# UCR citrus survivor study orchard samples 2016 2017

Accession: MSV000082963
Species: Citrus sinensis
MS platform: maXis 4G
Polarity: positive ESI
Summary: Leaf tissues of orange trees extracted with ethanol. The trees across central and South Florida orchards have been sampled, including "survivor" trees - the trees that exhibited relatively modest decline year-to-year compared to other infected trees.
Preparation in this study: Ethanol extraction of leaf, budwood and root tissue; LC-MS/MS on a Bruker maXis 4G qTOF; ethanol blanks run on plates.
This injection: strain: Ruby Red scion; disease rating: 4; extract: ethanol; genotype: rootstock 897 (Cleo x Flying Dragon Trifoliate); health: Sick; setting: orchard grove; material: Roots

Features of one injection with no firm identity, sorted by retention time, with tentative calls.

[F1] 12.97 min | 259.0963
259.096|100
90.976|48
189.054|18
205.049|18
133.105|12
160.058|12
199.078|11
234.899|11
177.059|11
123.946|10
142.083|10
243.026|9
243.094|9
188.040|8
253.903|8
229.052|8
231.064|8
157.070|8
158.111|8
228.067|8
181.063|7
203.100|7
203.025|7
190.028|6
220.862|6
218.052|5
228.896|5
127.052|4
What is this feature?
Tentative composition C15H15O4+.

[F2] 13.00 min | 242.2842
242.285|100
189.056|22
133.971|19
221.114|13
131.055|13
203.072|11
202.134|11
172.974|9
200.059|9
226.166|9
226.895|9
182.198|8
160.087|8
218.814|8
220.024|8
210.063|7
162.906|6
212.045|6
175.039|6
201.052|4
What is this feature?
Tentative composition C16H36N+.

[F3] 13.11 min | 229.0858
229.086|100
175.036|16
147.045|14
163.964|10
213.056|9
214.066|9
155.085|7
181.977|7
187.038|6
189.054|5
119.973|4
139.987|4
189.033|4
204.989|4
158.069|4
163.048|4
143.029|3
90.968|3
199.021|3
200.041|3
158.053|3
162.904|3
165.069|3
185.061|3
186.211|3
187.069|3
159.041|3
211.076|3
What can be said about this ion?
Composition C14H13O3+; not identified further.

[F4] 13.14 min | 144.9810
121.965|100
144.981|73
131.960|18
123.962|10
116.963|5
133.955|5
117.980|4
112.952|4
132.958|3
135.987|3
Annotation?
Likely inorganic or metal-containing ion.

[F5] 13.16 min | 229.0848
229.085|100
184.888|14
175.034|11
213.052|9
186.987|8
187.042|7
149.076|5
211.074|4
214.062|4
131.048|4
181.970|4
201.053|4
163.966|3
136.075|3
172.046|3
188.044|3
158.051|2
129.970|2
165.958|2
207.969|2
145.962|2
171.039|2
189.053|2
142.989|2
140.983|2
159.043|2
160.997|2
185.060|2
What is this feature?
Tentative composition C14H13O3+. A better scan would help confirm this.

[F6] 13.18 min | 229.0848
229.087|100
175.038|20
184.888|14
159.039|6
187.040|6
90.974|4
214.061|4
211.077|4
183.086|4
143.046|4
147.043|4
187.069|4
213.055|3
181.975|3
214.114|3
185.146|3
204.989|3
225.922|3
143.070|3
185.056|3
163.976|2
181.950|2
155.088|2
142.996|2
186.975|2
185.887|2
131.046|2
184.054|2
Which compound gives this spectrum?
C14H13O3+; most likely C14H12O3 as [M+H]+. No structure assigned.

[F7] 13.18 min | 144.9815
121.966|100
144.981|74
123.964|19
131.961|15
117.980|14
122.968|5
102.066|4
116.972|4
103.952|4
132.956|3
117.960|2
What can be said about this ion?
Likely inorganic or metal-containing ion.

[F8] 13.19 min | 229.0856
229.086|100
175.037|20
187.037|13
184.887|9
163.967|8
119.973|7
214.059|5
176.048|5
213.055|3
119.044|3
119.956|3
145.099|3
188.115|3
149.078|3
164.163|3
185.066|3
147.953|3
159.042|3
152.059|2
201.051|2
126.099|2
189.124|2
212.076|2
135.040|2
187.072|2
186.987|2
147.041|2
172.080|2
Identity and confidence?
Tentative composition C14H13O3+.

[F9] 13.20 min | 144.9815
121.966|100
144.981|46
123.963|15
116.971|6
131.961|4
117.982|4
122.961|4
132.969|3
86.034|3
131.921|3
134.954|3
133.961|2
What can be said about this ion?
Likely inorganic or metal-containing ion.

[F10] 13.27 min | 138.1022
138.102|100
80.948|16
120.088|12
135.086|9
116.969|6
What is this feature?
C7H12N3+; most likely C7H11N3 as [M+H]+. No structure assigned.

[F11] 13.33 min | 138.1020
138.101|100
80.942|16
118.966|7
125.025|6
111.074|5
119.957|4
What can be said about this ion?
Tentative composition C7H12N3+.

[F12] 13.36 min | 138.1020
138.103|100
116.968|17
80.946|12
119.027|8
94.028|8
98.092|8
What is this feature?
Tentative composition C7H12N3+.

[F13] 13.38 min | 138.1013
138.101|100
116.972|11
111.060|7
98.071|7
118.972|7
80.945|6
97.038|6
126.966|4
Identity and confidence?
Tentative composition C7H12N3+. A better scan would help confirm this.

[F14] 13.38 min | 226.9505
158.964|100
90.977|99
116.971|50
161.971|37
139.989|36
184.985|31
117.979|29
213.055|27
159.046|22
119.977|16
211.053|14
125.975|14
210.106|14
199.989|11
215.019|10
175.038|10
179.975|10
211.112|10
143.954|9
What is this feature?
Likely inorganic or metal-containing ion. A better scan would help confirm this.

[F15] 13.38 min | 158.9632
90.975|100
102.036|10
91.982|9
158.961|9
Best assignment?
Probably not a sample metabolite as such: salt cluster ion, C2H2O4Na3+. A better scan would help confirm this.

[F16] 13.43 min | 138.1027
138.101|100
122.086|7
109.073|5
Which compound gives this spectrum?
Composition C7H12N3+; not identified further. A better scan would help confirm this.

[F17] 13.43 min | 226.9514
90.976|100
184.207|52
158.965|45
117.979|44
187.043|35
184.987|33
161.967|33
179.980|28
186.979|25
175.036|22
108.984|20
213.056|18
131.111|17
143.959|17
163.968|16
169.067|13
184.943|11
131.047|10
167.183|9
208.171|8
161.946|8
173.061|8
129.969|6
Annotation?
Likely inorganic or metal-containing ion. A better scan would help confirm this.

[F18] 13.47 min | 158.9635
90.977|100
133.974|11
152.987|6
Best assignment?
Probably not a sample metabolite as such: salt cluster ion, C2H2O4Na3+. A better scan would help confirm this.

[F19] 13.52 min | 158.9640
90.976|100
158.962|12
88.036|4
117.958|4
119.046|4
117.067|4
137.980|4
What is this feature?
Likely inorganic or metal-containing ion.
